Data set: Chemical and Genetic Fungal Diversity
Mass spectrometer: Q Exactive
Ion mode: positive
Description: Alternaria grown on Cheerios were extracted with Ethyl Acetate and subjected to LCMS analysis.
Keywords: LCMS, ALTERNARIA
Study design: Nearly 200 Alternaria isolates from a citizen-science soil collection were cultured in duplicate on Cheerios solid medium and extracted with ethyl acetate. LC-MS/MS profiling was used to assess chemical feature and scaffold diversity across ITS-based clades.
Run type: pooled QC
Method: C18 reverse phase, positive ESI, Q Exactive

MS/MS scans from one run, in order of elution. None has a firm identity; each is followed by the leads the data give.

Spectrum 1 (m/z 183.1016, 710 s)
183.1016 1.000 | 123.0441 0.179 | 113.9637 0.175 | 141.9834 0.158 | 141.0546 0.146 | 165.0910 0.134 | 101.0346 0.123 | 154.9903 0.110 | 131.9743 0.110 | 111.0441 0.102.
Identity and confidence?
Likely formula C10H14O3 ([M+H]+, ion C10H15O3+).
Fragment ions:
- 111.0441: C6H7O2+ loss of C4H8O
- 123.0441: C7H7O2+ loss of C3H8O
- 141.0546: C7H9O3+ loss of C3H6
- 165.0910: C10H13O2+ loss of H2O
- 183.1016: precursor

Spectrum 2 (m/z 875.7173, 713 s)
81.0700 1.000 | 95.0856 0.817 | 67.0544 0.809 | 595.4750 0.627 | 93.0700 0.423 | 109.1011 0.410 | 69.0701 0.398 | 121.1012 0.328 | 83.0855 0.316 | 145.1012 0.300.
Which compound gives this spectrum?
Low-mass fragments fit 145.1012 C11H13+, 121.1012 C9H13+, 109.1011 C8H13+, 95.0856 C7H11+, 93.0700 C7H9+, 83.0855 C6H11+, 81.0700 C6H9+, 69.0701 C5H9+, 67.0544 C5H7+. Formula: undetermined. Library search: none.

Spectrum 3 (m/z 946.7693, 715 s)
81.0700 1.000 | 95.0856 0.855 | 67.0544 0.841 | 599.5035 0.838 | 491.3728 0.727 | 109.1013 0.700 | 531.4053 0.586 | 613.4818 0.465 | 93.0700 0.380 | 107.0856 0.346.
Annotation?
Ion formula probably C57H104NO9+.
Fragment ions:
- 67.0544: C5H7+
- 81.0700: C6H9+
- 93.0700: C7H9+
- 95.0856: C7H11+
- 107.0856: C8H11+
- 109.1013: C8H13+
- 491.3728: C30H51O5+
- 531.4053: C33H55O5+
- 599.5035: C39H67O4+
- 613.4818: C39H65O5+
